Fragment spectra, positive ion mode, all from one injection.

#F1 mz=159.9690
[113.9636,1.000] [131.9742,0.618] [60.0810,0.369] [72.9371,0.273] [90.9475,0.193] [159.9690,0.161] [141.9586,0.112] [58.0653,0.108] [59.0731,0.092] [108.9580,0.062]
Likely inorganic or metal-containing ion. Retention 3.2 min.

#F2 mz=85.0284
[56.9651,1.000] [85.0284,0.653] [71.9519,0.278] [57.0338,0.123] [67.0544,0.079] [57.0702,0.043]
Likely formula C4H4O2 ([M+H]+, ion C4H5O2+). Retention 3.4 min.

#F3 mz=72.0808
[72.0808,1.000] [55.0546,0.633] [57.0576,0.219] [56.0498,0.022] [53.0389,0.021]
Likely formula C4H9N ([M+H]+, ion C4H10N+). Retention 3.2 min.
Chance of each structure: 0.19 Pyrrolidine, C1CCNC1 as [M+H]+; 0.05 1-amino-2-methylpropan-2-ol, CC(C)(O)CN as [M+H-H2O]+; 0.76 none of these
Peak formulas, by exact mass: 55.0546 = C4H7+ (NH3 lost); 72.0808 = precursor

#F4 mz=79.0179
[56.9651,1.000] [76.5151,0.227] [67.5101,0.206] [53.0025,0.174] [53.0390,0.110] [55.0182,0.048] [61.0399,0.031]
Best ion formula, uncertain: C5H3O+. Another ion of the same compound would help confirm this. Much of the strong signal is not assigned to this ion. Retention 3.3 min.

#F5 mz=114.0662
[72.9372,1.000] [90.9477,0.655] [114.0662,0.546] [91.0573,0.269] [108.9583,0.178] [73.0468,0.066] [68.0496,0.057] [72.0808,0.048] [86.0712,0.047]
Composition C4H8N3O+; not identified further. This scan alone may not settle the call. Much of the strong signal is not assigned to this ion. Retention 3.2 min.

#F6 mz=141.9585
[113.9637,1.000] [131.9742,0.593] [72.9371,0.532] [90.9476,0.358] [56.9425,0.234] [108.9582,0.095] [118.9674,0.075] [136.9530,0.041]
Likely inorganic or metal-containing ion. Retention 3.2 min.

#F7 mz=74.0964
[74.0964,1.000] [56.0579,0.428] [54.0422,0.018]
Composition C4H12N+; not identified further. Retention 3.3 min.

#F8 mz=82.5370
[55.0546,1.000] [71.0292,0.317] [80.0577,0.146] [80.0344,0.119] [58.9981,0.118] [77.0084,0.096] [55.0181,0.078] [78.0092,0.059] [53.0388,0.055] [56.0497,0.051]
No confident formula. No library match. Retention 3.4 min.

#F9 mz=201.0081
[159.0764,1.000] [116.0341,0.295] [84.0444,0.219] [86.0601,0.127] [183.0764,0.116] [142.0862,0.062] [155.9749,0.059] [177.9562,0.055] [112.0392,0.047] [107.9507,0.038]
Likely inorganic or metal-containing ion. This scan alone may not settle the call. Retention 3.3 min.

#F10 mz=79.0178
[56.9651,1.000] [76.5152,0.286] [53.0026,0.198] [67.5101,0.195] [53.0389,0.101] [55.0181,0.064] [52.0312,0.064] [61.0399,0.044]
Composition C5H3O+; not identified further. May be an in-source fragment. Much of the strong signal is not assigned to this ion. Retention 3.2 min.

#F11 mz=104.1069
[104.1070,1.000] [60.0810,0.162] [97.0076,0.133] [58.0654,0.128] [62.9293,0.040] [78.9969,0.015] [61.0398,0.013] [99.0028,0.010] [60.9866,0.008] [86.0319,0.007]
[M]+ of C5H14NO; a weak lead is Choline, C[N+](C)(C)CCO or something close to it. Retention 3.4 min.
Chance of each structure for C5H14NO [M]+: 0.46 Choline, C[N+](C)(C)CCO; 0.54 none of these
Peak formulas, by exact mass: 58.0654 = C3H8N+ (C2H6O lost); 60.0810 = C3H10N+ (C2H4O lost); 104.1070 = precursor

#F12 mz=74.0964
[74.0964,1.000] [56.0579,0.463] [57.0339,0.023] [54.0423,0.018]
Composition C4H12N+; not identified further. Retention 3.2 min.

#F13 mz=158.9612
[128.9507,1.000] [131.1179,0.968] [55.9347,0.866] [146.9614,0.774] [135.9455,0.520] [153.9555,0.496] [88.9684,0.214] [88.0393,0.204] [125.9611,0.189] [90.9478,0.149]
Likely inorganic or metal-containing ion. Retention 3.1 min.

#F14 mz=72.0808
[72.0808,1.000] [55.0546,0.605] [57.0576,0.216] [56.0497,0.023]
Likely formula C4H9N ([M+H]+, ion C4H10N+). Retention 3.3 min.
Chance of each structure: 0.19 Pyrrolidine, C1CCNC1 as [M+H]+; 0.05 1-amino-2-methylpropan-2-ol, CC(C)(O)CN as [M+H-H2O]+; 0.76 none of these
Peak formulas, by exact mass: 55.0546 = C4H7+ (NH3 lost); 72.0808 = precursor

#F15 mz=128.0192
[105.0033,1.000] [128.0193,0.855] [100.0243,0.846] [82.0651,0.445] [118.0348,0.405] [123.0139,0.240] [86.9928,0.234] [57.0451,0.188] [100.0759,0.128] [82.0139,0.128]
Likely magnesium adduct ion: MgC3H6NO3+. Retention 3.4 min.

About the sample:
Source: Homo sapiens
Run details: method: LC-MS/MS positive, data-dependent MS2 setting IE0; material: meconium
Dataset: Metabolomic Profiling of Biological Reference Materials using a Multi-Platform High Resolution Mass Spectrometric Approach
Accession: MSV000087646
